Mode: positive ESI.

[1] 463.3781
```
81.0701/9 <C6H9+>
95.0857/8 <C7H11+>
109.1015/7 <C8H13+>
126.0224/8
149.0965/100 <C10H13O+>
150.0998/10
175.1123/14 <C12H15O+>
189.1281/67 <C13H17O+>
190.1314/11
203.1436/11 <C14H19O+>
```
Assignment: Likely formula C29H50O4 ([M+H]+, ion C29H51O4+). Class: Prenol lipids. Retention time: 4.7 min.

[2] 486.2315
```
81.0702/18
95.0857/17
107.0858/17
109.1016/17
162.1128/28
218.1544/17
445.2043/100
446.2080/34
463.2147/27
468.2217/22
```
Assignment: Precursor loses H2O to 468.2217. Low-mass fragments fit 109.1016 C8H13+, 107.0858 C8H11+, 95.0857 C7H11+, 81.0702 C6H9+. Retention time: 4.7 min.

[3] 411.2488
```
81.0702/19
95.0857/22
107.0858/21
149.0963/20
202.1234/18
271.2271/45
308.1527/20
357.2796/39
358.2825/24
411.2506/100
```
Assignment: Low-mass fragments fit 107.0858 C8H11+, 95.0857 C7H11+, 81.0702 C6H9+. Retention time: 4.6 min.

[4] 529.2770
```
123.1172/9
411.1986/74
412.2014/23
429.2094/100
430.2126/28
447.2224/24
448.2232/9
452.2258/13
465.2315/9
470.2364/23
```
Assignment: Low-mass fragments fit 123.1172 C9H15+. Retention time: 4.6 min.

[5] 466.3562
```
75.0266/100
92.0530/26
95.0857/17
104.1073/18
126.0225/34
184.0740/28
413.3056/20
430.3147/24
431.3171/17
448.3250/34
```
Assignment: Low-mass fragments fit 104.1073 C5H14NO+, 95.0857 C7H11+. Commonly read as 104.1073 (choline), though other structures fit. Candidate ion formulas, none certain: C24H52NO5S+ (score 0.22, explains 81%). Retention time: 4.7 min.

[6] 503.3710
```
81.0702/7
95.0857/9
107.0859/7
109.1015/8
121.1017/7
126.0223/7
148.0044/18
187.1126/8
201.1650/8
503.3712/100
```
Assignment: Low-mass fragments fit 121.1017 C9H13+, 109.1015 C8H13+, 107.0859 C8H11+, 95.0857 C7H11+, 81.0702 C6H9+. Retention time: 4.6 min.

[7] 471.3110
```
80.9482/40
81.0702/21 <C6H9+>
95.0857/36 <C7H11+>
107.0858/23 <C8H11+>
109.1016/26 <C8H13+>
126.0224/33
165.0914/23 <C10H13O2+>
299.2011/33 <C20H27O2+>
431.2775/100
435.2483/28
```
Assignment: Tentative composition C29H43O5+. Retention time: 4.7 min.

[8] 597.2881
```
126.0225/44 <C2H8NO3S+>
175.1487/10 <C13H19+>
180.1025/41 <C10H14NO2+>
181.1060/12
201.1648/17 <C15H21+>
208.0645/14 <C7H14NO4S+>
215.1798/14 <C16H23+>
339.2689/15 <C24H35O+>
464.2836/100
465.2868/29
```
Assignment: [M+NH4]+ of C26H45NO9S2; probably Taurochenodeoxycholic acid 3-sulfate, CC(CCC(=O)NCCS(=O)(=O)O)C1CCC2C3C(O)CC4CC(OS(=O)(=O)O)CCC4(C)C3CCC12C or a near isomer. Class: Steroids and steroid derivatives. Retention time: 4.7 min.
Structure candidates for C26H45NO9S2 [M+NH4]+, most likely first: Taurochenodeoxycholic acid 3-sulfate, CC(CCC(=O)NCCS(=O)(=O)O)C1CCC2C3C(O)CC4CC(OS(=O)(=O)O)CCC4(C)C3CCC12C: 0.38; Taurochenodeoxycholic acid 7-sulfate, CC(CCC(=O)NCCS(=O)(=O)O)C1CCC2C3C(OS(=O)(=O)O)CC4CC(O)CCC4(C)C3CCC12C: 0.12; taurodeoxycholic acid 3-sulfate, CC(CCC(=O)NCCS(=O)(=O)O)C1CCC2C3CCC4CC(OS(=O)(=O)O)CCC4(C)C3CC(O)C12C: 0.09; something else: 0.41

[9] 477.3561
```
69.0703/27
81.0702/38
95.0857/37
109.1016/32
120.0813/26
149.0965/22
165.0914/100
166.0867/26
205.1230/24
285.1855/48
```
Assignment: Low-mass fragments fit 149.0965 C10H13O+, 120.0813 C8H10N+, 109.1016 C8H13+, 95.0857 C7H11+, 81.0702 C6H9+, 69.0703 C5H9+. Commonly read as 120.0813 (phenylalanine immonium), though other structures fit. Retention time: 4.7 min.

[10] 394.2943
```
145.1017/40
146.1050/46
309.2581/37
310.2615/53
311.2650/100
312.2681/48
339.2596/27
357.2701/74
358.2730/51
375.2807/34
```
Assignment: Precursor loses 2 H2O to 358.2730. Low-mass fragments fit 145.1017 C11H13+. Retention time: 4.7 min.

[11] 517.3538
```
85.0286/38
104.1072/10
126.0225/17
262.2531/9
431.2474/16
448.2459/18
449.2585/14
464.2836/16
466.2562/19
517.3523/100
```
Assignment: Low-mass fragments fit 104.1072 C5H14NO+, 85.0286 C4H5O2+. Commonly read as 104.1072 (choline), though other structures fit. Retention time: 4.7 min.

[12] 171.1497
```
72.0448/56 <C3H6NO+ loss of C6H13N>
84.0446/80 <C4H6NO+ loss of C5H13N>
86.0966/100 <C5H12N+ loss of C4H7NO>
89.0711/81 <C3H9N2O+ loss of C6H10>
130.0504/92
130.9670/24
132.1024/27
148.9774/47
150.0146/22
171.1495/99 <precursor>
```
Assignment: Tentative composition C9H19N2O+. Retention time: 4.6 min.
Structure candidates for C9H18N2O [M+H]+, most likely first: 3-Cyclohexyl-1,1-dimethylurea, CN(C)C(=O)NC1CCCCC1: 0.38; something else: 0.62

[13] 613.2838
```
126.0225/50 <C2H8NO3S+>
202.0848/67
209.1331/18
313.1528/100
319.2428/22
325.1528/30
337.2530/43
462.2681/86
463.2703/28
480.2778/28
```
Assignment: [M+NH4]+ of C26H45NO10S2; a weak lead is 3-Sulfocholyltaurine, CC(CCC(=O)NCCS(=O)(=O)O)C1CCC2C3C(O)CC4CC(OS(=O)(=O)O)CCC4(C)C3CC(O)C12C or something close to it. Class: Steroids and steroid derivatives. Retention time: 4.7 min.
Structure candidates for C26H45NO10S2 [M+NH4]+, most likely first: 3-Sulfocholyltaurine, CC(CCC(=O)NCCS(=O)(=O)O)C1CCC2C3C(O)CC4CC(OS(=O)(=O)O)CCC4(C)C3CC(O)C12C: 0.16; CC(CCC(=O)NCCS(=O)(=O)O)C1CCC2C3C(OS(=O)(=O)O)CC4CC(O)CCC4(C)C3CC(O)C12C: 0.04; something else: 0.80

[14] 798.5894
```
145.1016/16 <C11H13+>
309.2580/72 <C23H33+>
310.2613/17
337.2529/20 <C24H33O+>
355.2636/61 <C24H35O2+>
356.2669/14
373.2741/84 <C24H37O3+>
374.2774/22
391.2847/100 <C24H39O4+>
392.2881/26
```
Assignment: [2M+NH4]+ of C24H38O4; probably 12-Ketolithocholic acid, CC(CCC(=O)O)C1CCC2C3CCC4CC(O)CCC4(C)C3CC(=O)C12C or a near isomer. Class: Steroids and steroid derivatives. This ion alone may not settle the call. Retention time: 4.7 min.

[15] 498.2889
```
123.1172/4
126.0224/14 <C2H8NO3S+>
165.0914/100 <C10H13O2+>
166.0947/11
221.1902/3
346.2051/8 <C17H32NO4S+>
```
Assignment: Likely formula C26H43NO6S ([M+H]+, ion C26H44NO6S+). Class: Prenol lipids. Retention time: 4.7 min.
Structure candidates for C26H43NO6S [M+H]+, most likely first: Cc1c(C)c2c(c(C)c1O)CCC(C)(CCCC(C)CCCC(C)C(=O)NCCS(=O)(=O)O)O2 (in silico): 0.16; something else: 0.84

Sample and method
Organism or sample type: Mus musculus
Instrument: Q-Exactive
Study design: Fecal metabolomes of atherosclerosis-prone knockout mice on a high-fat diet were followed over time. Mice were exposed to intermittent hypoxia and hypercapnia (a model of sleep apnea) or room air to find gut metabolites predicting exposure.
Run details: material: feces
Title: assorted dataset
